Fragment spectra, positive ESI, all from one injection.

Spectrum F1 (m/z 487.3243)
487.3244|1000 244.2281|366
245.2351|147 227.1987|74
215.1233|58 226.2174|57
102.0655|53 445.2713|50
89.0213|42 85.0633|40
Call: Best ion formula, uncertain: C24H48NaO8+. This ion alone may not settle the call. Retention time: 5.4 min.

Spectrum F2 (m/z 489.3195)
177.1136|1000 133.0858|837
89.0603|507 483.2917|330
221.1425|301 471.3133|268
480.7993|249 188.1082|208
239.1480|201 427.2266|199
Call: By mass alone: 89.0603 C4H9O2+. Often a marker: 89.0603 (polyethylene glycol unit); isomers are possible. No formula scored well. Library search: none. Retention time: 3.6 min.

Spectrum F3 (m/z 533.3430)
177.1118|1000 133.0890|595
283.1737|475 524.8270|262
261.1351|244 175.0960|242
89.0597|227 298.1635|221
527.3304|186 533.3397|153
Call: By mass alone: 89.0597 C4H9O2+. Often a marker: 89.0597 (polyethylene glycol unit); isomers are possible. No formula scored well. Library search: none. Retention time: 3.6 min.

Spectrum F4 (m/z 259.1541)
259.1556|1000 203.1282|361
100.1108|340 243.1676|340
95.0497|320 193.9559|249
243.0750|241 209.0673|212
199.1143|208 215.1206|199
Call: By mass alone: 100.1108 C6H14N+, 95.0497 C6H7O+. No formula scored well. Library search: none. Retention time: 3.5 min.

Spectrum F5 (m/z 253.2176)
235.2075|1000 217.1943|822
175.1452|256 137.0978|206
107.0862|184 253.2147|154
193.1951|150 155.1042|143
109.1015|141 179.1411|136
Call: Best ion formula, uncertain: C16H29O2+. Retention time: 5.8 min.

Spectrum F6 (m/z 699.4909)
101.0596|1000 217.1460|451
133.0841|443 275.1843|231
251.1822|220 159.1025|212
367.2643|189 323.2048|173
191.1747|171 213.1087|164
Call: No formula scored well. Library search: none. Retention time: 6.0 min.

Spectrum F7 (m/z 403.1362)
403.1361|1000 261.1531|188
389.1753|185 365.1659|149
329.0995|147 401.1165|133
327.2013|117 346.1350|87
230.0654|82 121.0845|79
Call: Best ion formula, uncertain: C19H24NaO8+. Retention time: 2.5 min.

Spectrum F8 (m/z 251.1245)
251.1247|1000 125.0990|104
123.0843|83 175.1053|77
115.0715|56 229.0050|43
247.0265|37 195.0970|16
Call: Best ion formula, uncertain: C12H20NaO4+. A better scan would help confirm this. Retention time: 2.5 min.

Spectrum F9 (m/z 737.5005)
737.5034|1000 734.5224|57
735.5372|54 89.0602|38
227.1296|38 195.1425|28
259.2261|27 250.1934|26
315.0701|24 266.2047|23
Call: Best ion formula, uncertain: C36H74NaO13+. This ion alone may not settle the call. Retention time: 5.6 min.

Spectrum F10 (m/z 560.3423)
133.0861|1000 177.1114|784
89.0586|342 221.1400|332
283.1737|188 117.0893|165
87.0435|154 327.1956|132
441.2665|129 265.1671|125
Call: By mass alone: 89.0586 C4H9O2+, 87.0435 C4H7O2+. Often a marker: 89.0586 (polyethylene glycol unit); isomers are possible. No formula scored well. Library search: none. Retention time: 3.7 min.

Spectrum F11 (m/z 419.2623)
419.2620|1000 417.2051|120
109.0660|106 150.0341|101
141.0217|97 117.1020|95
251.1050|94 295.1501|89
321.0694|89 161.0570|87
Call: By mass alone: 117.1020 C5H13N2O+. No formula scored well. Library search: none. Retention time: 3.7 min.

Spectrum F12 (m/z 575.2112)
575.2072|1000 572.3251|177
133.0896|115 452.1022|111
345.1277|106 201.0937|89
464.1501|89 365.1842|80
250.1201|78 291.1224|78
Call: Best ion formula, uncertain: C27H36NaO12+. This ion alone may not settle the call. Retention time: 3.0 min.

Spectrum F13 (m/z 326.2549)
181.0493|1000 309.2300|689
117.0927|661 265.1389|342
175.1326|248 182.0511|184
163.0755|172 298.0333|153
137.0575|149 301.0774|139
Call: Best ion formula, uncertain: C15H36NO6+. A better scan would help confirm this. Much of the strong signal is not assigned to this ion. Retention time: 3.4 min.

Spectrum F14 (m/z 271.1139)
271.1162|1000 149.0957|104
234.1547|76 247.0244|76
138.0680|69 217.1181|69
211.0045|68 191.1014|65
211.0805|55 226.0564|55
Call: Precursor loses C2H7N to 226.0564. No formula scored well. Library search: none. Retention time: 2.8 min.

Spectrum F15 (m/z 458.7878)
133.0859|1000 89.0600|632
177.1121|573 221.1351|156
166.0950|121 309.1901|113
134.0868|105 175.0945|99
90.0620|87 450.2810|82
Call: By mass alone: 89.0600 C4H9O2+. Often a marker: 89.0600 (polyethylene glycol unit); isomers are possible. No formula scored well. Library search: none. Retention time: 3.5 min.

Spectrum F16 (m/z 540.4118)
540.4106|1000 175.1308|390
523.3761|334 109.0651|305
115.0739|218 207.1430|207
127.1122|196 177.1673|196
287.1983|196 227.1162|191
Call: Best ion formula, uncertain: C27H58NO9+. A better scan would help confirm this. Retention time: 5.7 min.

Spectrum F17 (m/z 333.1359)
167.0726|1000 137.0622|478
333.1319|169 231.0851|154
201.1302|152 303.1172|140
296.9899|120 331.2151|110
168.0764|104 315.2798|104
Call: The ion is C18H21O6+. A better scan would help confirm this. Much of the strong signal is not assigned to this ion. Retention time: 2.4 min.

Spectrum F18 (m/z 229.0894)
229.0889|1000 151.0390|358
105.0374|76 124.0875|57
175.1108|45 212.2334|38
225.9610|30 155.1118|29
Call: Formula candidates: C11H17O3S+ (60% of fragment height). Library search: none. Retention time: 5.5 min.

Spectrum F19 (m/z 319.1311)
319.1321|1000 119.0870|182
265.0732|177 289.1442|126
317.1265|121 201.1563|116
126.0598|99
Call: The ion is C19H20NaO3+. This ion alone may not settle the call. Retention time: 4.5 min.

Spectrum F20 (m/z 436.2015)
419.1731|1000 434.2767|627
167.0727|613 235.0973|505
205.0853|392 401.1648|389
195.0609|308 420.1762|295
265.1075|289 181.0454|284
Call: Precursor loses NH3 to 419.1731, H2O + NH3 to 401.1648. No formula scored well. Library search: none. Retention time: 3.9 min.

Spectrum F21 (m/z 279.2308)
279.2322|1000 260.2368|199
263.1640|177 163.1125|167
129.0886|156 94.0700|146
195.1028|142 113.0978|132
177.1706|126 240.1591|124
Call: Best ion formula, uncertain: C18H31O2+. A better scan would help confirm this. Retention time: 5.0 min.

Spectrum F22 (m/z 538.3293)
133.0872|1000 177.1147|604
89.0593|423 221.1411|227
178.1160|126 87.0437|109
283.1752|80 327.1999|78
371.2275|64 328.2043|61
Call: By mass alone: 89.0593 C4H9O2+, 87.0437 C4H7O2+. Often a marker: 89.0593 (polyethylene glycol unit); isomers are possible. No formula scored well. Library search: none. Retention time: 3.7 min.

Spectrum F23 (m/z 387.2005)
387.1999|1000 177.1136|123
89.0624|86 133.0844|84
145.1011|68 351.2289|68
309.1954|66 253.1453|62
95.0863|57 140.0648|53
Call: By mass alone: 145.1011 C11H13+, 95.0863 C7H11+. No formula scored well. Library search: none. Retention time: 3.7 min.

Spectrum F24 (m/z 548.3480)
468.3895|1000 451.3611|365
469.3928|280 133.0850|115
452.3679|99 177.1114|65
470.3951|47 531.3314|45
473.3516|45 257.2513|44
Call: Best ion formula, uncertain: C24H54NO10S+. Retention time: 6.1 min.

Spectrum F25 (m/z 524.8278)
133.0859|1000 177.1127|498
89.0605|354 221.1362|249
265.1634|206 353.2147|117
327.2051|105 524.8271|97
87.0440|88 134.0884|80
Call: By mass alone: 89.0605 C4H9O2+, 87.0440 C4H7O2+. Often a marker: 89.0605 (polyethylene glycol unit); isomers are possible. No formula scored well. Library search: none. Retention time: 3.6 min.

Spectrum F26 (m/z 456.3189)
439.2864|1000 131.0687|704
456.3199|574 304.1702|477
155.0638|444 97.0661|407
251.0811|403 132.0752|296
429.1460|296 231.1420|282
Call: Best ion formula, uncertain: C21H46NO9+. A better scan would help confirm this. Much of the strong signal is not assigned to this ion. Retention time: 4.2 min.

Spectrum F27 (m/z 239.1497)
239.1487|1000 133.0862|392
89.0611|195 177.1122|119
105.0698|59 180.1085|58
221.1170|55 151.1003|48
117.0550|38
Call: [M+H]+ of C10H22O6, probably pentaethylene glycol, OCCOCCOCCOCCOCCO. Likely class: Organooxygen compounds. Retention time: 2.1 min.
Candidates for C10H22O6 [M+H]+, with the chance of each: pentaethylene glycol, OCCOCCOCCOCCOCCO 0.86; not listed 0.14
Peak assignments: m/z 105.0698 C8H9+; m/z 117.0550 C5H9O3+; m/z 133.0862 C6H13O3+ (piece *CCOCCOCCO); m/z 177.1122 C8H17O4+ (piece *CCOCCOCCOCCO); m/z 239.1487 C10H23O6+ (precursor)

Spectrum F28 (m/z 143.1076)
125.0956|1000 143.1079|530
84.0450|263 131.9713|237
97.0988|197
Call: Best ion formula, uncertain: C8H15O2+. A better scan would help confirm this. Retention time: 2.9 min.
Candidates for C8H14O2 [M+H]+, with the chance of each: CCCC1CCCC(=O)O1 0.16; gamma-Octanolactone, CCCCC1CCC(=O)O1 0.04; not listed 0.80
Peak assignments: m/z 125.0956 C8H13O+; m/z 143.1079 C8H15O2+ (precursor)

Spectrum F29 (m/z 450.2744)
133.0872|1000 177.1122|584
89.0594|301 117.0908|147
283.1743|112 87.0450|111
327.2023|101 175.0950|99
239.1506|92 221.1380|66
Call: By mass alone: 89.0594 C4H9O2+, 87.0450 C4H7O2+. Often a marker: 89.0594 (polyethylene glycol unit); isomers are possible. No formula scored well. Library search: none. Retention time: 3.5 min.

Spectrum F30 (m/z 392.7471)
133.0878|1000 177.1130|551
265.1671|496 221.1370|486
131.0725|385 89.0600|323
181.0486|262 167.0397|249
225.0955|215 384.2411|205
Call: By mass alone: 89.0600 C4H9O2+. Often a marker: 89.0600 (polyethylene glycol unit); isomers are possible. No formula scored well. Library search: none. Retention time: 3.4 min.

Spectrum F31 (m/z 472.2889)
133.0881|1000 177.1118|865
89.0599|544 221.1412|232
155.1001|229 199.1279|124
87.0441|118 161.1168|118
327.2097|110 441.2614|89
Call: By mass alone: 89.0599 C4H9O2+, 87.0441 C4H7O2+. Often a marker: 89.0599 (polyethylene glycol unit); isomers are possible. No formula scored well. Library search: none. Retention time: 3.5 min.

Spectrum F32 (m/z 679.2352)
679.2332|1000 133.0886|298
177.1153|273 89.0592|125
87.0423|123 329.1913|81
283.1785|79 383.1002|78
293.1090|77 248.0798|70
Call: Best ion formula, uncertain: C34H40NaO13+. This ion alone may not settle the call. Retention time: 3.9 min.

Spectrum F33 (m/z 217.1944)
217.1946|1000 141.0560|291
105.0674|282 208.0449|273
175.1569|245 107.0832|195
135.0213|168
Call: Best ion formula, uncertain: C16H25+. May be an in-source fragment. Much of the strong signal is not assigned to this ion. Retention time: 5.8 min.

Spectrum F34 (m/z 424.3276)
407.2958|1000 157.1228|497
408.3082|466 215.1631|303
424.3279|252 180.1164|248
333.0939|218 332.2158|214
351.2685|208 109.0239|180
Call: Best ion formula, uncertain: C21H46NO7+. A better scan would help confirm this. Retention time: 5.0 min.

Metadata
Sample origin: Homo sapiens
Instrument: maXis
Preparation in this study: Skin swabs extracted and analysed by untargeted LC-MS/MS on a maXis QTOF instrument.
Sample: clinical group: psoriasis; material: skin swab
Dataset: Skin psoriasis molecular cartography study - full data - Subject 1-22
